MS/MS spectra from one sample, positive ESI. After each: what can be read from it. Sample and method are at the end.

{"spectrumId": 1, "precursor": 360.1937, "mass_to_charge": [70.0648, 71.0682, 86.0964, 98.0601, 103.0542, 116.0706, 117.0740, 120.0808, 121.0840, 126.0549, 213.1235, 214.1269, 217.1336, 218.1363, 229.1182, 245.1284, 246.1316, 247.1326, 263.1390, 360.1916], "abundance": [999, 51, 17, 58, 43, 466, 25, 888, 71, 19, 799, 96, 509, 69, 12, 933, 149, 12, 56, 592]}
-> [M+H]+ of C19H25N3O4; probably Phe-Pro-Pro, NC(Cc1ccccc1)C(=O)N1CCCC1C(=O)N1CCCC1C(=O)O or a near isomer. Class: Polypeptides. RT 4.3 min.
Candidates for C19H25N3O4 [M+H]+, with the chance of each: 0.75 Phe-Pro-Pro, NC(Cc1ccccc1)C(=O)N1CCCC1C(=O)N1CCCC1C(=O)O; 0.25 none of these

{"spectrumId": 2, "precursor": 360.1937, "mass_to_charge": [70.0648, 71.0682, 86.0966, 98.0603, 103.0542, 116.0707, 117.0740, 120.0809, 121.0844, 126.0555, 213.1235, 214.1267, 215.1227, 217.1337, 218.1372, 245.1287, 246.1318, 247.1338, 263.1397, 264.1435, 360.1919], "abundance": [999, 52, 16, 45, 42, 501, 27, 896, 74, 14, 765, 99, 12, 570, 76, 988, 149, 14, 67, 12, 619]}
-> Fragment formulas: 245.1287 C14H17N2O2+, 213.1235 C10H17N2O3+, 120.0809 C8H10N+, 70.0648 C4H8N+. [M+H]+ of C19H25N3O4; probably Phe-Pro-Pro, NC(Cc1ccccc1)C(=O)N1CCCC1C(=O)N1CCCC1C(=O)O or a near isomer. Class: Polypeptides. RT 4.3 min.
Candidates for C19H25N3O4 [M+H]+, with the chance of each: 0.75 Phe-Pro-Pro, NC(Cc1ccccc1)C(=O)N1CCCC1C(=O)N1CCCC1C(=O)O; 0.25 none of these

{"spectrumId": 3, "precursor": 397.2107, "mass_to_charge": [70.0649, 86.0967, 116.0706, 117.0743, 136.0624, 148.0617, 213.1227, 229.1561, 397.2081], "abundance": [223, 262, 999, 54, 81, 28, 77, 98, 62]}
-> Ion C18H29N4O6+, likely [M+H]+ of C18H28N4O6; structure open. Class: Polypeptides. RT 4.3 min.
Candidates for C18H28N4O6 [M+H]+, with the chance of each: 0.14 CC(C)CC(NC(=O)CNC(=O)C1CCC(=O)N1)C(=O)N1CCCC1C(=O)O (in silico); 0.06 CCC(C)C(NC(=O)CNC(=O)C1CCC(=O)N1)C(=O)N1CCCC1C(=O)O (in silico); 0.80 none of these

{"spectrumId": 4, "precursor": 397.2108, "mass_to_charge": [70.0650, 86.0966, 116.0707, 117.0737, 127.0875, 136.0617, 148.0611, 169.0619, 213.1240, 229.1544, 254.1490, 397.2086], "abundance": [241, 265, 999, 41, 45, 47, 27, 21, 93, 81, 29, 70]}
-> Ion C18H29N4O6+, likely [M+H]+ of C18H28N4O6; structure open. Class: Polypeptides. RT 4.4 min.
Candidates for C18H28N4O6 [M+H]+, with the chance of each: 0.14 CC(C)CC(NC(=O)CNC(=O)C1CCC(=O)N1)C(=O)N1CCCC1C(=O)O (in silico); 0.06 CCC(C)C(NC(=O)CNC(=O)C1CCC(=O)N1)C(=O)N1CCCC1C(=O)O (in silico); 0.80 none of these

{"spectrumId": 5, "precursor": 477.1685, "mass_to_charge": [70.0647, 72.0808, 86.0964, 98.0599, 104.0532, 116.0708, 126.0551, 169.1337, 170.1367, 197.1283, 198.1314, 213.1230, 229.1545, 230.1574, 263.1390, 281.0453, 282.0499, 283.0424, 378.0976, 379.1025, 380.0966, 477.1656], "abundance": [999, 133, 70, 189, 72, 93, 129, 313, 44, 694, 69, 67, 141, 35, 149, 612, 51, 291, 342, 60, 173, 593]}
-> Fragments with one fitting formula: 126.0551 C6H8NO2+, 72.0808 C4H10N+, 70.0647 C4H8N+. Often a marker: 70.0647 (proline immonium); isomers are possible. RT 4.5 min.

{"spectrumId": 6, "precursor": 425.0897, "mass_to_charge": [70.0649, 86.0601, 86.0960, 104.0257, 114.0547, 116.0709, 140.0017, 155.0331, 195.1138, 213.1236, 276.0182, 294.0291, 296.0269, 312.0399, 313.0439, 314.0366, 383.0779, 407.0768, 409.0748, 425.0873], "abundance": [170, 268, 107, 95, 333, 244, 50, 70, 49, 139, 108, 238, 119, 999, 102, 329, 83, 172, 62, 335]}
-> Precursor loses H2O to 407.0768. [M+H]+ of C16H22Cl2N2O7; best candidate, uncertain: CC(=O)NC(C)C(=O)NC1C2C(=C(O)CC(O)C2O)C(=O)OC1(C)C(Cl)Cl. RT 4.5 min.
Candidates for C16H22Cl2N2O7 [M+H]+, with the chance of each: 0.56 CC(=O)NC(C)C(=O)NC1C2C(=C(O)CC(O)C2O)C(=O)OC1(C)C(Cl)Cl; 0.44 none of these

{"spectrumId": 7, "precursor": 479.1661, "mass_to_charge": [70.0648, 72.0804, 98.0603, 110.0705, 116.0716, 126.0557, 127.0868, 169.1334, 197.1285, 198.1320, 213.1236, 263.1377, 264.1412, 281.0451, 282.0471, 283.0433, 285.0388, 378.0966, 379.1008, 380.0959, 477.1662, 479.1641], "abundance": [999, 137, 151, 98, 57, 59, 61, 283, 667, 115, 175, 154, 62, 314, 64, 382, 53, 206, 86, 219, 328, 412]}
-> Fragments with one fitting formula: 98.0603 C5H8NO+, 72.0804 C4H10N+, 70.0648 C4H8N+. Often a marker: 70.0648 (proline immonium); isomers are possible. Tentative formulas, best first: C26H27N2O5S+ (score 0.14, explains 90%). RT 4.5 min.

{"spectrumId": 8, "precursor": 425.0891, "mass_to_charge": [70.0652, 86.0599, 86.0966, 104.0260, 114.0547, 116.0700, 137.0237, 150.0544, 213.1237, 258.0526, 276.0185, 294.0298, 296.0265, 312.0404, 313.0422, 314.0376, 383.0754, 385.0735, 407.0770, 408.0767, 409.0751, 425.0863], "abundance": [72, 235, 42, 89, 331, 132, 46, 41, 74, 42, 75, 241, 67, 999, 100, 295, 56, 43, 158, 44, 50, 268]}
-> Precursor loses H2O to 407.0770. [M+H]+ of C16H22Cl2N2O7; best candidate, uncertain: CC(=O)NC(C)C(=O)NC1C2C(=C(O)CC(O)C2O)C(=O)OC1(C)C(Cl)Cl. RT 4.5 min.
Candidates for C16H22Cl2N2O7 [M+H]+, with the chance of each: 0.57 CC(=O)NC(C)C(=O)NC1C2C(=C(O)CC(O)C2O)C(=O)OC1(C)C(Cl)Cl; 0.43 none of these

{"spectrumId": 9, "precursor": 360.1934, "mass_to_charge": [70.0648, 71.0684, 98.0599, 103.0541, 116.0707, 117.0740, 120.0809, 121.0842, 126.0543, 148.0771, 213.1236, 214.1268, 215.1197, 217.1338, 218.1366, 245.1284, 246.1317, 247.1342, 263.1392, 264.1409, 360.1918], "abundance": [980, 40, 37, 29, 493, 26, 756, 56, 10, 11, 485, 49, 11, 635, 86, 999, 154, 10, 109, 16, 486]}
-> [M+H]+ of C19H25N3O4; probably Phe-Pro-Pro, NC(Cc1ccccc1)C(=O)N1CCCC1C(=O)N1CCCC1C(=O)O or a near isomer. Class: Polypeptides. RT 4.5 min.
Candidates for C19H25N3O4 [M+H]+, with the chance of each: 0.75 Phe-Pro-Pro, NC(Cc1ccccc1)C(=O)N1CCCC1C(=O)N1CCCC1C(=O)O; 0.25 none of these

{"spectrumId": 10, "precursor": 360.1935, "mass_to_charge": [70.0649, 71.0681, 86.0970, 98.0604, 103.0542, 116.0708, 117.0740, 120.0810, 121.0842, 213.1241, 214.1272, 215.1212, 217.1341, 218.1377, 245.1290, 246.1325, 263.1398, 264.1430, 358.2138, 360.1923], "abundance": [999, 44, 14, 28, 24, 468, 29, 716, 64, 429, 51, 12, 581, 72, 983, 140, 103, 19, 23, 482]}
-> Fragments: 245.1290 C14H17N2O2+, 217.1341 C13H17N2O+, 213.1241 C10H17N2O3+, 120.0810 C8H10N+, 116.0708 C5H10NO2+, 70.0649 C4H8N+. [M+H]+ of C19H25N3O4; probably Phe-Pro-Pro, NC(Cc1ccccc1)C(=O)N1CCCC1C(=O)N1CCCC1C(=O)O or a near isomer. Class: Polypeptides. RT 4.5 min.
Candidates for C19H25N3O4 [M+H]+, with the chance of each: 0.75 Phe-Pro-Pro, NC(Cc1ccccc1)C(=O)N1CCCC1C(=O)N1CCCC1C(=O)O; 0.25 none of these

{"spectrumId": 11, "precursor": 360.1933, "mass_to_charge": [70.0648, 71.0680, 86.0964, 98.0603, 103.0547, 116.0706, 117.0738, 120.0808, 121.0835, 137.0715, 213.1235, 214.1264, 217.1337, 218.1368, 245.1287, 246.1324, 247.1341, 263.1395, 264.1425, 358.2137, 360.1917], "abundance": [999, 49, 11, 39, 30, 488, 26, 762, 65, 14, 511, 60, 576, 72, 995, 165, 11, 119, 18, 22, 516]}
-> Peaks explained: 245.1287 C14H17N2O2+, 217.1337 C13H17N2O+, 213.1235 C10H17N2O3+, 120.0808 C8H10N+, 116.0706 C5H10NO2+, 70.0648 C4H8N+. [M+H]+ of C19H25N3O4; probably Phe-Pro-Pro, NC(Cc1ccccc1)C(=O)N1CCCC1C(=O)N1CCCC1C(=O)O or a near isomer. Class: Polypeptides. RT 4.6 min.
Candidates for C19H25N3O4 [M+H]+, with the chance of each: 0.75 Phe-Pro-Pro, NC(Cc1ccccc1)C(=O)N1CCCC1C(=O)N1CCCC1C(=O)O; 0.25 none of these

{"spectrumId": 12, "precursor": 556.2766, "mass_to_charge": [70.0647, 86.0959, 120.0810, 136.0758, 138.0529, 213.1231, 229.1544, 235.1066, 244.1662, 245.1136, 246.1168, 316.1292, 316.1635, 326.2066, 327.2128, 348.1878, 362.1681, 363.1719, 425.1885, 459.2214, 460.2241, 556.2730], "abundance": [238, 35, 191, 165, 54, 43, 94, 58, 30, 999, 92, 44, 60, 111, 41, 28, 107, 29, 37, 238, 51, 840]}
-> Ion C26H39N5NaO7+, likely [M+Na]+ of C26H39N5O7; structure open. Another ion of the same compound would help confirm this. RT 4.6 min.

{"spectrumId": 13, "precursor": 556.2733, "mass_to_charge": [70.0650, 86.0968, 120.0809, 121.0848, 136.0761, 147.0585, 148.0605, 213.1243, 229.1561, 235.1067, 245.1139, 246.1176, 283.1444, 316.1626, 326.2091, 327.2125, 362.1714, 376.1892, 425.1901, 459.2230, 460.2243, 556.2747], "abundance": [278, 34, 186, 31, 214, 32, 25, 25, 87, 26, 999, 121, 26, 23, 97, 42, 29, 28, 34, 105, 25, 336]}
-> Fragments with one fitting formula: 136.0761 C8H10NO+, 120.0809 C8H10N+, 70.0650 C4H8N+. Often a marker: 136.0761 (tyrosine immonium), 120.0809 (phenylalanine immonium), 70.0650 (proline immonium); isomers are possible. Tentative formulas, best first: C22H42N3O13+ (score 0.14, explains 91%). RT 4.7 min.

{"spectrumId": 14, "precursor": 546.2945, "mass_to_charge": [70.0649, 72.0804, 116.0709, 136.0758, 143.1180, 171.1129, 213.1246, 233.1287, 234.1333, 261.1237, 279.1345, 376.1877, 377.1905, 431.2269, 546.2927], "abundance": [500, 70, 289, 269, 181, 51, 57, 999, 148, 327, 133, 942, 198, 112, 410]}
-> Tentatively CC(N)C(=O)NC(C(=O)N1CCCC1C(=O)NC(Cc1ccc(O)cc1)C(=O)N1CCCC1C(=O)O)C(C)C or a related isomer (C27H39N5O7, [M+H]+). Class: Polypeptides. RT 4.7 min.
Candidates for C27H39N5O7 [M+H]+, with the chance of each: 0.55 CC(N)C(=O)NC(C(=O)N1CCCC1C(=O)NC(Cc1ccc(O)cc1)C(=O)N1CCCC1C(=O)O)C(C)C; 0.45 none of these

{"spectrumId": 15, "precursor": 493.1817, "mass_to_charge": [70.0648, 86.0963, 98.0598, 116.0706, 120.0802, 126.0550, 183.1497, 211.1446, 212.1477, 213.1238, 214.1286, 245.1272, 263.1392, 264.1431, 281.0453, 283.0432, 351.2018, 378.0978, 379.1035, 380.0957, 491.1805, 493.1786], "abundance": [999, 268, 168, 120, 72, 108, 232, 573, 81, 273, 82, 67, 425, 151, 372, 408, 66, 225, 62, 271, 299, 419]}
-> Fragments with one fitting formula: 116.0706 C5H10NO2+, 86.0963 C5H12N+, 70.0648 C4H8N+. Often a marker: 86.0963 (leucine or isoleucine immonium), 70.0648 (proline immonium); isomers are possible. Tentative formulas, best first: C27H29N2O5S+ (score 0.10, explains 86%). RT 4.7 min.

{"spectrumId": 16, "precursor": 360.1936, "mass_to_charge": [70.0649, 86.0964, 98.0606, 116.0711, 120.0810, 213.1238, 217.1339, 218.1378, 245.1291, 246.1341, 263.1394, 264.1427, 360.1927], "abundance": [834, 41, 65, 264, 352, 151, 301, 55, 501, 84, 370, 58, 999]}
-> Main product ions: 263.1394 C14H19N2O3+, 245.1291 C14H17N2O2+, 70.0649 C4H8N+. [M+H]+ of C19H25N3O4; probably Phe-Pro-Pro, NC(Cc1ccccc1)C(=O)N1CCCC1C(=O)N1CCCC1C(=O)O or a near isomer. Class: Polypeptides. RT 4.8 min.
Candidates for C19H25N3O4 [M+H]+, with the chance of each: 0.74 Phe-Pro-Pro, NC(Cc1ccccc1)C(=O)N1CCCC1C(=O)N1CCCC1C(=O)O; 0.26 none of these

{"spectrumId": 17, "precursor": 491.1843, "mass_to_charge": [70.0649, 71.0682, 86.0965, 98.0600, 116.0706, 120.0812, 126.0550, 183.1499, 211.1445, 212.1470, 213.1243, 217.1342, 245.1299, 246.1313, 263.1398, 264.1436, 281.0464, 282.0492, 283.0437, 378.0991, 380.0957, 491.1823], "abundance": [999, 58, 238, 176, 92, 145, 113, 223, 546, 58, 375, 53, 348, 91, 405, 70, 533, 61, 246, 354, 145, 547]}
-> Fragments with one fitting formula: 120.0812 C8H10N+, 86.0965 C5H12N+, 70.0649 C4H8N+. Often a marker: 86.0965 (leucine or isoleucine immonium), 70.0649 (proline immonium); isomers are possible. RT 4.8 min.

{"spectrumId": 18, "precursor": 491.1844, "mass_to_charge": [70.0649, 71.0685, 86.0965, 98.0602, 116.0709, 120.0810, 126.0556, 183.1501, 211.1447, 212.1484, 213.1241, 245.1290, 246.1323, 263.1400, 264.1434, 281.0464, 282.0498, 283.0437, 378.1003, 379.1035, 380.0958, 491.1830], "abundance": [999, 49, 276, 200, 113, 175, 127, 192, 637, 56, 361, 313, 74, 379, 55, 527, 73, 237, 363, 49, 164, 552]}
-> Fragments with one fitting formula: 98.0602 C5H8NO+, 86.0965 C5H12N+, 70.0649 C4H8N+. Often a marker: 86.0965 (leucine or isoleucine immonium), 70.0649 (proline immonium); isomers are possible. RT 4.8 min.

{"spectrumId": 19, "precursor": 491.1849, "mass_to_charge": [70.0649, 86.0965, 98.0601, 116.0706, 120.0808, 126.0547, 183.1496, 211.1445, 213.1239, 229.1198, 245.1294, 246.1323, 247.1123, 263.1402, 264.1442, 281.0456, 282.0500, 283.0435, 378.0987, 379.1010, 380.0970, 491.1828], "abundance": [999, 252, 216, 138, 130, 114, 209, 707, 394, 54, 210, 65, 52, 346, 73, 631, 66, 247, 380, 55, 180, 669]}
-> Fragments with one fitting formula: 116.0706 C5H10NO2+, 86.0965 C5H12N+, 70.0649 C4H8N+. Often a marker: 86.0965 (leucine or isoleucine immonium), 70.0649 (proline immonium); isomers are possible. Tentative formulas, best first: C18H32N2NaO12+ (score 0.08, explains 97%). RT 4.8 min.

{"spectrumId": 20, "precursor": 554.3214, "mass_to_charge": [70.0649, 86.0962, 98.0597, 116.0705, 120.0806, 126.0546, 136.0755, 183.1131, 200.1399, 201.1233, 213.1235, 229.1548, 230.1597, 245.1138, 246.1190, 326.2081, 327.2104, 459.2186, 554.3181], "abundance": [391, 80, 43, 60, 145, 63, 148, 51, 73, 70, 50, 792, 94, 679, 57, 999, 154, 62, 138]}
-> Ion C26H44N5O8+, likely [M+H]+ of C26H43N5O8; structure open. This scan alone may not settle the call. RT 4.8 min.

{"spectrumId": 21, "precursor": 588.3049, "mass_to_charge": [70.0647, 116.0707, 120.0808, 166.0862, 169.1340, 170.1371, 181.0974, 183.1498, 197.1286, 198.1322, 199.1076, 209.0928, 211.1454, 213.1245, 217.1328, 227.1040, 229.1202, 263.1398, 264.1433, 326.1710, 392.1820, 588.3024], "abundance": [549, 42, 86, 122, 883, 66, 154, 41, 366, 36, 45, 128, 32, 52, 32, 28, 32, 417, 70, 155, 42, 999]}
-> Tentatively CC(C)C(NC(=O)C1CCCN1)C(=O)NC(CCC(=O)O)C(=O)N1CCCC1C(=O)NC(Cc1ccccc1)C(=O)O or a related isomer (C29H41N5O8, [M+H]+). RT 4.8 min.
Candidates for C29H41N5O8 [M+H]+, with the chance of each: 0.51 CC(C)C(NC(=O)C1CCCN1)C(=O)NC(CCC(=O)O)C(=O)N1CCCC1C(=O)NC(Cc1ccccc1)C(=O)O; 0.49 none of these

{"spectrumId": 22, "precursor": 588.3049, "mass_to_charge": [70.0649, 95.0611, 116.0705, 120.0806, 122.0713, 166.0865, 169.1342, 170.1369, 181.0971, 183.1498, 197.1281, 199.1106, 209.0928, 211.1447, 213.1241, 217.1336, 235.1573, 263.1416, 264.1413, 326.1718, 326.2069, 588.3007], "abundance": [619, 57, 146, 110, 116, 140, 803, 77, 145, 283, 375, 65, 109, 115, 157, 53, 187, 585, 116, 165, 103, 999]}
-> Fragments: 197.1281 C10H17N2O2+, 169.1342 C9H17N2O+, 70.0649 C4H8N+. Tentatively CC(C)C(NC(=O)C1CCCN1)C(=O)NC(CCC(=O)O)C(=O)N1CCCC1C(=O)NC(Cc1ccccc1)C(=O)O or a related isomer (C29H41N5O8, [M+H]+). RT 4.9 min.
Candidates for C29H41N5O8 [M+H]+, with the chance of each: 0.50 CC(C)C(NC(=O)C1CCCN1)C(=O)NC(CCC(=O)O)C(=O)N1CCCC1C(=O)NC(Cc1ccccc1)C(=O)O; 0.50 none of these

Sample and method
Species: Burkholderia thailandensis
MS platform: impact II
Study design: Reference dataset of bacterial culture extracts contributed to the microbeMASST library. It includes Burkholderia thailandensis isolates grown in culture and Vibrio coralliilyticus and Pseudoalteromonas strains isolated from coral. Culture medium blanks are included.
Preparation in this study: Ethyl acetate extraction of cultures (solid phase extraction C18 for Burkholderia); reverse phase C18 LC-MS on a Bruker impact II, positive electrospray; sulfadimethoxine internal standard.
Extract: ethyl acetate (100%)
Material: bacterial culture extract
MassIVE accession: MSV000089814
